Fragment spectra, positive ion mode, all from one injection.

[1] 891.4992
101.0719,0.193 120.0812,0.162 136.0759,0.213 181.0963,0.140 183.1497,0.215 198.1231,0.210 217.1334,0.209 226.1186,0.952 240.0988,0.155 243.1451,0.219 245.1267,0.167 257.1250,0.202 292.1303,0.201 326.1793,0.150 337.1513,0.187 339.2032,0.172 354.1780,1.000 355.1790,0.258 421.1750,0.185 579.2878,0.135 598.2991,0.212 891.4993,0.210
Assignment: By mass alone: 136.0759 C8H10NO+, 120.0812 C8H10N+. Commonly read as 136.0759 (tyrosine immonium), 120.0812 (phenylalanine immonium), though other structures fit. No formula scored well. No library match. Retention time: 289 s.

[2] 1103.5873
101.0707,0.108 [C4H9N2O+] 115.0862,0.088 [C5H11N2O+] 198.1238,0.124 [C9H16N3O2+] 217.1342,0.167 [C13H17N2O+] 226.1184,0.491 [C10H16N3O3+] 243.1449,0.186 [C10H19N4O3+] 245.1290,0.106 [C14H17N2O2+] 257.1241,0.151 337.1494,0.105 339.2026,0.202 344.1555,0.101 354.1763,1.000 355.1787,0.191 373.1852,0.084 451.2306,0.102 470.2413,0.099 564.3125,0.101 579.2869,0.092 598.2973,0.191 599.2949,0.089 823.4167,0.103 824.4059,0.084
Assignment: Tentative composition C54H79N12O13+. Estimated probability 0.66. Retention time: 291 s.

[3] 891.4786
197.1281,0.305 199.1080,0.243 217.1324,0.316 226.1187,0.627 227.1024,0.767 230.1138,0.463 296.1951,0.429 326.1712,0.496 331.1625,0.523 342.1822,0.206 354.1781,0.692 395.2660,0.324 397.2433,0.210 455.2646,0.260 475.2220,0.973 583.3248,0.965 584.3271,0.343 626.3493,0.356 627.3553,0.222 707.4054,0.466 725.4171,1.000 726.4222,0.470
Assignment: No formula scored well. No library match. Retention time: 295 s.

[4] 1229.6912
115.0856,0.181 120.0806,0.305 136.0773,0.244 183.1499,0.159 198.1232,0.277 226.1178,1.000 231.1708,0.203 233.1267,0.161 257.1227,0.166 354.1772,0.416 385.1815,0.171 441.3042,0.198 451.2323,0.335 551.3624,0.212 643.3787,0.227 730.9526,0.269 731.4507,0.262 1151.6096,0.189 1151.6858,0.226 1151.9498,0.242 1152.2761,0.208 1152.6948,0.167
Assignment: By mass alone: 120.0806 C8H10N+. Commonly read as 120.0806 (phenylalanine immonium), though other structures fit. No formula scored well. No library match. Retention time: 304 s.

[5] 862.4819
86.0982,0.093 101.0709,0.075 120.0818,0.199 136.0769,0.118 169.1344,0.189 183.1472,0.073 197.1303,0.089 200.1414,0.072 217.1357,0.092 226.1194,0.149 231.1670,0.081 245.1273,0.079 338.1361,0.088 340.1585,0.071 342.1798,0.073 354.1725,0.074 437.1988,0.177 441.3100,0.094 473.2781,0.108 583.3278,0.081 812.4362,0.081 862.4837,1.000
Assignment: By mass alone: 101.0709 C4H9N2O+. No formula scored well. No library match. Retention time: 309 s.

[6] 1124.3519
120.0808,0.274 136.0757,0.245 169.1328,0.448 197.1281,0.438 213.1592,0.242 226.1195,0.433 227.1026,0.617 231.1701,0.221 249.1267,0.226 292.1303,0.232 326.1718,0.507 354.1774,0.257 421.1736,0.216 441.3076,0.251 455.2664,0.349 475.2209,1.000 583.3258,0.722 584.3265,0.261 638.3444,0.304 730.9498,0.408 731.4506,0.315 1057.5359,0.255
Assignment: By mass alone: 136.0757 C8H10NO+, 120.0808 C8H10N+. Commonly read as 136.0757 (tyrosine immonium), 120.0808 (phenylalanine immonium), though other structures fit. No formula scored well. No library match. Retention time: 312 s.

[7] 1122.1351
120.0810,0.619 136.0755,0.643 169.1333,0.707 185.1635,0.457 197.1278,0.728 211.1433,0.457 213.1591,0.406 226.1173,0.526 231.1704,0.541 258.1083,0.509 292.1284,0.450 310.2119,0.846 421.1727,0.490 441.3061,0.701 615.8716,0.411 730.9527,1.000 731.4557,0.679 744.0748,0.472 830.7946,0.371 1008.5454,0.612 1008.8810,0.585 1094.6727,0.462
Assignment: By mass alone: 136.0755 C8H10NO+, 120.0810 C8H10N+. Commonly read as 136.0755 (tyrosine immonium), 120.0810 (phenylalanine immonium), though other structures fit. No formula scored well. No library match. Retention time: 313 s.

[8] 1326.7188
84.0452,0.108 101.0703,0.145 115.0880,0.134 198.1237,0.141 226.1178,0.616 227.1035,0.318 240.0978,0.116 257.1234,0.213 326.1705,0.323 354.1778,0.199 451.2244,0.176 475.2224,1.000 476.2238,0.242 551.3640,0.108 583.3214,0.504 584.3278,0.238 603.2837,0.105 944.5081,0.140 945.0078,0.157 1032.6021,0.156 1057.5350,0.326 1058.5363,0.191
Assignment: By mass alone: 101.0703 C4H9N2O+. No formula scored well. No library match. Retention time: 316 s.

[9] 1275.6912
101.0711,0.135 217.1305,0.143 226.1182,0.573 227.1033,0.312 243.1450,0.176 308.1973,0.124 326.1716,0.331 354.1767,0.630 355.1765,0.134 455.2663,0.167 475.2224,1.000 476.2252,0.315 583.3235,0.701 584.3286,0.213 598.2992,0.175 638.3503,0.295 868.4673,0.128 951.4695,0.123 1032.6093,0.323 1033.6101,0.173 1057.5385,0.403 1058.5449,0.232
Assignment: By mass alone: 101.0711 C4H9N2O+. No formula scored well. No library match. Retention time: 325 s.

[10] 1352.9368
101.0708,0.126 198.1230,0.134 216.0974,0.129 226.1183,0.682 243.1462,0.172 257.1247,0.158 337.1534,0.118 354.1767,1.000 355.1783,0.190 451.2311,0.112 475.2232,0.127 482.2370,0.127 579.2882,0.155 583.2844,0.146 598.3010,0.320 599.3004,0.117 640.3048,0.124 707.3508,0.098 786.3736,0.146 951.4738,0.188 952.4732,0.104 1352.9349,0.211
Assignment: By mass alone: 101.0708 C4H9N2O+. No formula scored well. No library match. Retention time: 327 s.

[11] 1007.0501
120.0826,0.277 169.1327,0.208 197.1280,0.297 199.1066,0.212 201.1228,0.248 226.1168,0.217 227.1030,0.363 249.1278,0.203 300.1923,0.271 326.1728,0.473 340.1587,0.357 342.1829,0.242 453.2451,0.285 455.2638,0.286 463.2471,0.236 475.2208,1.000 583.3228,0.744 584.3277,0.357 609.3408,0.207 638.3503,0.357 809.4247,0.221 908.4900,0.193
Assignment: No formula scored well. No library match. Retention time: 328 s.

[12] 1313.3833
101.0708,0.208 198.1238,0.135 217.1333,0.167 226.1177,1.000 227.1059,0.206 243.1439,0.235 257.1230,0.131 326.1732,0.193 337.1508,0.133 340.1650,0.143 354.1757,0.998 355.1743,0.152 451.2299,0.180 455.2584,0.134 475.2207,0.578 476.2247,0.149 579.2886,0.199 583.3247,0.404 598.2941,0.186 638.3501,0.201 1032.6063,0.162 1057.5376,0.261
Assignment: By mass alone: 101.0708 C4H9N2O+. No formula scored well. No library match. Retention time: 330 s.

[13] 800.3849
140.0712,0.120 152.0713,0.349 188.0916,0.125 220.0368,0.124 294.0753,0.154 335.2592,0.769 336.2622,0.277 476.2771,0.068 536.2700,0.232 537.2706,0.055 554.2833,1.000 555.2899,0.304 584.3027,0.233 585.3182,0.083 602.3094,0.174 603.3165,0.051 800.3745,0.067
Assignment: By mass alone: 152.0713 C8H10NO2+, 140.0712 C7H10NO2+. No formula scored well. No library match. Retention time: 373 s.

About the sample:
Source given for the study: food metagenome
Instrument: maXis
Method: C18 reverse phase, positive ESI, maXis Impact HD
Extract: ethanol-water
Material: food
Title: GFOP - Food - Plate1-26;28
Accession: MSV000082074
